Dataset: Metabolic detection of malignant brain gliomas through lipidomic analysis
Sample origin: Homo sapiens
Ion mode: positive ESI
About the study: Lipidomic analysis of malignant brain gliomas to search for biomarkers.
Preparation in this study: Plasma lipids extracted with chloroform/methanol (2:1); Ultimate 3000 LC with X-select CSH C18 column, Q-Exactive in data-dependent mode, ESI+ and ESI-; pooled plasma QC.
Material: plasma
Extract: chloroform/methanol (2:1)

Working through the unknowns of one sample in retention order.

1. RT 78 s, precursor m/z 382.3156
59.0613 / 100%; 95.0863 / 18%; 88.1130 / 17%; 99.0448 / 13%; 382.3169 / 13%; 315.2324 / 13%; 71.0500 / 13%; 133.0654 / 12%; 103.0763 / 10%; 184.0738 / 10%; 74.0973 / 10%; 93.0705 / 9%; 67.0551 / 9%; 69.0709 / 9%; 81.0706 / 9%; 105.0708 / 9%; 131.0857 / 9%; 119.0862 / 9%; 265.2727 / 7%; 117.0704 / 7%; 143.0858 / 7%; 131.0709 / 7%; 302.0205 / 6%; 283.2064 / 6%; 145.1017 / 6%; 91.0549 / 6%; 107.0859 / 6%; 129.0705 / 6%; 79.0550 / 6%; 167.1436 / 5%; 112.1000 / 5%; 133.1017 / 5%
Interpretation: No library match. Formula: undetermined. By mass alone: 145.1017 C11H13+, 143.0858 C11H11+, 131.0857 C10H11+, 129.0705 C10H9+, 119.0862 C9H11+, 117.0704 C9H9+, 107.0859 C8H11+, 105.0708 C8H9+, 103.0763 C5H11O2+, 95.0863 C7H11+, 93.0705 C7H9+, 91.0549 C7H7+, 88.1130 C5H14N+, 81.0706 C6H9+, 79.0550 C6H7+, 74.0973 C4H12N+, 71.0500 C4H7O+, 69.0709 C5H9+, 67.0551 C5H7+, 59.0613 C2H7N2+.

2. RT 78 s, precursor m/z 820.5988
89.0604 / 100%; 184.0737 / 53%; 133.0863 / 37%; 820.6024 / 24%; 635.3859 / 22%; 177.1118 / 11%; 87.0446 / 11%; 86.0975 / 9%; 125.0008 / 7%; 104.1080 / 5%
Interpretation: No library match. Formula: undetermined. By mass alone: 104.1080 C5H14NO+, 89.0604 C4H9O2+, 87.0446 C4H7O2+, 86.0975 C5H12N+. Possible markers: 89.0604 (polyethylene glycol unit).

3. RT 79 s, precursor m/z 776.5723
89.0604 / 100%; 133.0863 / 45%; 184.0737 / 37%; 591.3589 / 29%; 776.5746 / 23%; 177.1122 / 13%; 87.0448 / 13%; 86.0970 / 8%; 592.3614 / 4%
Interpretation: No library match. Formula: undetermined. By mass alone: 89.0604 C4H9O2+, 87.0448 C4H7O2+, 86.0970 C5H12N+. Possible markers: 89.0604 (polyethylene glycol unit).

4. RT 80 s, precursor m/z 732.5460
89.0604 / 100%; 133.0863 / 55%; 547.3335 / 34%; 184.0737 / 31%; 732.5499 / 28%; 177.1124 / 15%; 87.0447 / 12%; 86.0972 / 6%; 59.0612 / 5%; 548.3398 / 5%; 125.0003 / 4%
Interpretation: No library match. Formula: undetermined. By mass alone: 89.0604 C4H9O2+, 87.0447 C4H7O2+, 86.0972 C5H12N+, 59.0612 C2H7N2+. Possible markers: 89.0604 (polyethylene glycol unit).

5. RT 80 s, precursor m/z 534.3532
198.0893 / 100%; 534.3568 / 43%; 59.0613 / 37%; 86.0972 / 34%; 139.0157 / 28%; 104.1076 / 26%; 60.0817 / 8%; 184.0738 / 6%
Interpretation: Best ion formula, uncertain: C27H53NO7P+. Class: Glycerophospholipids. Confidence 0.61.
Peaks: 60.0817: C3H10N+; 86.0972: C5H12N+; 104.1076: C5H14NO+; 139.0157: C3H8O4P+; 198.0893: C6H17NO4P+; 534.3568: C27H53NO7P+ (precursor)
Candidates for C27H53NO7P [M]+, with the chance of each: 0.10 CCCCCC=CCC=CCCCCCCCC(=O)OCC(O)COP(=O)(OC)OCC[N+](C)(C)C (in silico); 0.03 CCCCCC=CCC=CCCCCCCCC(=O)OC(CO)COP(=O)(OC)OCC[N+](C)(C)C (in silico); 0.87 none of these

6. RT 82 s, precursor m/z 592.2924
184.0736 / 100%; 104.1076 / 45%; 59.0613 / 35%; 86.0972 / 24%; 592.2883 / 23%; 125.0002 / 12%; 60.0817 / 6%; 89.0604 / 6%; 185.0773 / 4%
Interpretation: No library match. Formula: undetermined. By mass alone: 104.1076 C5H14NO+, 89.0604 C4H9O2+, 86.0972 C5H12N+, 60.0817 C3H10N+, 59.0613 C2H7N2+. Possible markers: 104.1076 (choline).

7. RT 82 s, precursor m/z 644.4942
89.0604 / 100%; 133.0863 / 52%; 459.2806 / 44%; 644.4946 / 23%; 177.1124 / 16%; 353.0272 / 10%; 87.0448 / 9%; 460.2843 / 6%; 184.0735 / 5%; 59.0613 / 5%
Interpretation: Ion C32H70NO11+, likely [M+NH4]+ of C32H66O11; structure open. Class: Organooxygen compounds. Confidence 0.89.
Peaks: 87.0448: C4H7O2+; 89.0604: C4H9O2+; 133.0863: C6H13O3+; 177.1124: C8H17O4+; 459.2806: C20H43O11+; 644.4946: C32H70NO11+ (precursor)
Candidates for C32H66O11 [M+NH4]+, with the chance of each: 0.37 CCCCCCCCCCCCOCCOCCOCCOCCOCCOCCOCCOCCOCCOCCO; 0.06 CC(C)CC(C)CC(CC(C)C)OCCOCCOCCOCCOCCOCCOCCOCCOCCOCCO; 0.04 CCCCCCCCCCC(C)OCCOCCOCCOCCOCCOCCOCCOCCOCCOCCO (in silico); 0.53 none of these

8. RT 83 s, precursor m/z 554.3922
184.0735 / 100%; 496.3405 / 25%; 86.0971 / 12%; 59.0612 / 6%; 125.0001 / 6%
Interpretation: Ion C26H57N3O7P+, likely [M+NH4]+ of C26H53N2O7P; structure open. Confidence 0.71.
Peaks: 59.0612: C2H7N2+; 86.0971: C5H12N+; 125.0001: C2H6O4P+; 496.3405: C24H51NO7P+ loss of C2H6N2

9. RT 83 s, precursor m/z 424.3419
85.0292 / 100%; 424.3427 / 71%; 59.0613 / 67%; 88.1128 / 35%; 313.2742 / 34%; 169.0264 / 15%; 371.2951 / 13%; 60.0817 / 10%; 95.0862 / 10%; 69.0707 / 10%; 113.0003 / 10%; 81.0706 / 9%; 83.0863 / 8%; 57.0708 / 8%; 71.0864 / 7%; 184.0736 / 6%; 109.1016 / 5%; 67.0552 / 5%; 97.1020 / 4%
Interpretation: Composition C25H46NO4+; not identified further. Class: Fatty Acyls. A better scan would help confirm this. Confidence 0.96.
Peaks: 57.0708: C4H9+; 60.0817: C3H10N+; 67.0552: C5H7+; 69.0707: C5H9+; 71.0864: C5H11+; 81.0706: C6H9+; 83.0863: C6H11+; 85.0292: C4H5O2+; 88.1128: C5H14N+; 95.0862: C7H11+; 97.1020: C7H13+; 109.1016: C8H13+; 313.2742: C19H37O3+; 371.2951: C25H39O2+ loss of 2 H2O + NH3; 424.3427: C25H46NO4+ (precursor)

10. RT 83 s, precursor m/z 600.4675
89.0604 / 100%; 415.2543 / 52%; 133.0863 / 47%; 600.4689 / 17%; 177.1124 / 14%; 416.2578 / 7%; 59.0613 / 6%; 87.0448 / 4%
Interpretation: Likely Polidocanol, CCCCCCCCCCCCOCCOCCOCCOCCOCCOCCOCCOCCOCCO or a close isomer (C30H62O10, [M+NH4]+). Class: Organooxygen compounds. Confidence 0.72.
Peaks: 87.0448: C4H7O2+; 89.0604: C4H9O2+; 133.0863: C6H13O3+; 177.1124: C8H17O4+; 415.2543: C18H39O10+; 600.4689: C30H66NO10+ (precursor)
Candidates for C30H62O10 [M+NH4]+, with the chance of each: 0.72 Polidocanol, CCCCCCCCCCCCOCCOCCOCCOCCOCCOCCOCCOCCOCCO; 0.28 none of these

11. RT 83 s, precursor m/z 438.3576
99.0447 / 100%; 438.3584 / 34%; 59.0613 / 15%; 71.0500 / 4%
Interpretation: Tentatively CCCCCC=CCC=CCCCCCCCC(=O)OC(CC[N+](C)(C)C)CC(=O)O or a related isomer (C26H48NO4, [M]+). Confidence 0.53.
Peaks: 71.0500: C4H7O+; 99.0447: C5H7O2+; 438.3584: C26H48NO4+ (precursor)
Candidates for C26H48NO4 [M]+, with the chance of each: 0.53 CCCCCC=CCC=CCCCCCCCC(=O)OC(CC[N+](C)(C)C)CC(=O)O; 0.47 none of these

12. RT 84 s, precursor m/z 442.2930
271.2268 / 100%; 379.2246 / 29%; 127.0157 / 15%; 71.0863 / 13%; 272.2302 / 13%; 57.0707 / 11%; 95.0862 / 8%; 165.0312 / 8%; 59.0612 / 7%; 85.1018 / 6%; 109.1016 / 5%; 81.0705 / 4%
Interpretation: Ion C20H45NO7P+, likely [M+NH4]+ of C20H41O7P; structure open. Class: Glycerophospholipids. Confidence 0.86.
Peaks: 57.0707: C4H9+; 71.0863: C5H11+; 81.0705: C6H9+; 85.1018: C6H13+; 95.0862: C7H11+; 109.1016: C8H13+; 127.0157: C2H8O4P+; 165.0312: C5H10O4P+; 271.2268: C16H31O3+; 379.2246: C18H36O6P+ loss of C2H9NO
Candidates for C20H41O7P [M+NH4]+, with the chance of each: 0.16 CCCCCCCCCCCCC(=O)OCC(O)COP(=O)(OCC)OCC (in silico); 0.84 none of these

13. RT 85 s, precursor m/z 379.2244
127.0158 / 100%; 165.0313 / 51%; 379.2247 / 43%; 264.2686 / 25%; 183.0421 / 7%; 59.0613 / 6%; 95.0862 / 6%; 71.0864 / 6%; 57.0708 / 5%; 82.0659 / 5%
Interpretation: Best ion formula, uncertain: C18H36O6P+. Possibly formed in the source. Confidence 0.73.
Peaks: 57.0708: C4H9+; 71.0864: C5H11+; 95.0862: C7H11+; 127.0158: C2H8O4P+; 165.0313: C5H10O4P+; 183.0421: C5H12O5P+; 379.2247: C18H36O6P+ (precursor)

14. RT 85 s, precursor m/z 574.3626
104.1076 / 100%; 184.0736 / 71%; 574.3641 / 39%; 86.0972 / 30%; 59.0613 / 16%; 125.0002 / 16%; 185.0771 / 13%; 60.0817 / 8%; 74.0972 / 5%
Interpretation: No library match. Formula: undetermined. By mass alone: 104.1076 C5H14NO+, 86.0972 C5H12N+, 60.0817 C3H10N+, 59.0613 C2H7N2+. Possible markers: 104.1076 (choline).

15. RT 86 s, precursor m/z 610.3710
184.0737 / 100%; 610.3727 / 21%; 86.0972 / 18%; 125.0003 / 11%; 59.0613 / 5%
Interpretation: Tentatively the lipid PC 21:1;O2 (C29H56NO10P, [M+H]+). Confidence 0.97.
Peaks: 86.0972: C5H12N+; 125.0003: C2H6O4P+; 610.3727: C29H57NO10P+ (precursor)
